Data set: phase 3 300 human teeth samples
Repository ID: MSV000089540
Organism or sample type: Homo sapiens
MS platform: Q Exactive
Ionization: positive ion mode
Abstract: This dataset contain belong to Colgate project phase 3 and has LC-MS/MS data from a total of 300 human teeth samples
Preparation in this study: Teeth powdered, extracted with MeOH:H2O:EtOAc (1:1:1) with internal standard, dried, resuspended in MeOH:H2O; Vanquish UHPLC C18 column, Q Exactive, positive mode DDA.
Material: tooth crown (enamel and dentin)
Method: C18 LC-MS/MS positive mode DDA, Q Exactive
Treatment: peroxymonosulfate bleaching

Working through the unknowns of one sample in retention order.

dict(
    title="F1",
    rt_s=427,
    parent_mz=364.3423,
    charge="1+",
    msms=[(57.0703, 2), (71.0859, 3), (85.1014, 2), (89.0599, 100), (90.0634, 2), (97.0651, 2), (99.0441, 1), (107.0706, 5, "C4H11O3+"), (123.0811, 1), (133.0864, 17), (134.0895, 1), (145.0489, 1), (151.0968, 81, "C6H15O4+"), (152.1002, 2), (274.1378, 1)]
)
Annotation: Tentatively 2-[2-(2-tetradecoxyethoxy)ethoxy]ethanol, CCCCCCCCCCCCCCOCCOCCOCCO or a related isomer (C20H42O4, [M+NH4]+). Class: Organooxygen compounds.
Chance of each structure for C20H42O4 [M+NH4]+: 2-[2-(2-tetradecoxyethoxy)ethoxy]ethanol, CCCCCCCCCCCCCCOCCOCCOCCO (0.60); other (0.40)

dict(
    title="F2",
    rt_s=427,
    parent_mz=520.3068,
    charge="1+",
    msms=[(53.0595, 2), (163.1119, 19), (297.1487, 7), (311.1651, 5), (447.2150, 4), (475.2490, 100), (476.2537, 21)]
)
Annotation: Losses from the precursor: C2H7N to 475.2490. By mass alone: 163.1119 C11H15O+. Tentative formulas, best first: C32H42NO5+, score 0.49. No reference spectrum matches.

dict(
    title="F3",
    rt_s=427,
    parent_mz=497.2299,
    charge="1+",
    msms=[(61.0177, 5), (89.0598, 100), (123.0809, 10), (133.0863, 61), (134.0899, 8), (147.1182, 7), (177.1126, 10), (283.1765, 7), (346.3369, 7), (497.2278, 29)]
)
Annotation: By mass alone: 133.0863 C6H13O3+, 89.0598 C4H9O2+. No confident formula. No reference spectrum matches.
